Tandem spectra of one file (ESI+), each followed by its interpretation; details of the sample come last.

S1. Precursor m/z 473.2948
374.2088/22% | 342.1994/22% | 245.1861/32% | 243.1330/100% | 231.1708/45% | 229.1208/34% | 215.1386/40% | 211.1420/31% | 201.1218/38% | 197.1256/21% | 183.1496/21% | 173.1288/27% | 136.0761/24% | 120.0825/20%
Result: Tentative composition C22H41N4O7+. This scan alone may not settle the call. Observed at 3.7 min.
Peak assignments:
  120.0825 = C8H10N+
  136.0761 = C8H10NO+
  173.1288 = C8H17N2O2+
  183.1496 = C10H19N2O+
  197.1256 = C5H17N4O4+
  211.1420 = C6H19N4O4+
  215.1386 = C10H19N2O3+
  229.1208 = C10H17N2O4+
  231.1708 = C11H23N2O3+
  245.1861 = C12H25N2O3+
  374.2088 = C20H28N3O4+

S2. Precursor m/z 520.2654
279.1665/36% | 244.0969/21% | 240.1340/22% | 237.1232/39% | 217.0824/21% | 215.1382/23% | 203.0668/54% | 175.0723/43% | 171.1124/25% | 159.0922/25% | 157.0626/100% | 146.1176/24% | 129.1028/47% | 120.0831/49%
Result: Tentative composition C26H38N3O8+. This ion alone may not settle the call. Observed at 3.7 min.
Peak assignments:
  129.1028 = C6H13N2O+
  146.1176 = C7H16NO2+
  157.0626 = C6H9N2O3+
  159.0922 = C10H11N2+
  171.1124 = C8H15N2O2+
  175.0723 = C6H11N2O4+
  203.0668 = C7H11N2O5+
  215.1382 = C10H19N2O3+
  217.0824 = C8H13N2O5+
  237.1232 = C12H17N2O3+
  240.1340 = C11H18N3O3+
  244.0969 = C14H14NO3+

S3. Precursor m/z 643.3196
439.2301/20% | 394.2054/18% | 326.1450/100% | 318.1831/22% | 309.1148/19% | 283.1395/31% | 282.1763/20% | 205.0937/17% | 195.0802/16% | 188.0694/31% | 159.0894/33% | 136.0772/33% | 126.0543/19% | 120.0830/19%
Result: No confident formula. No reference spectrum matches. Observed at 4.0 min.

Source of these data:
Organism: Homo sapiens
MS platform: maXis
Sample metadata: clinical group: cystic fibrosis; method: Bruker maXis Impact II, C18 reversed-phase LC-MS/MS; extract: ethyl acetate and methanol; material: sputum
Data set: Longitudinal CF Sputum Samples
Tags: Cystic Fibrosis
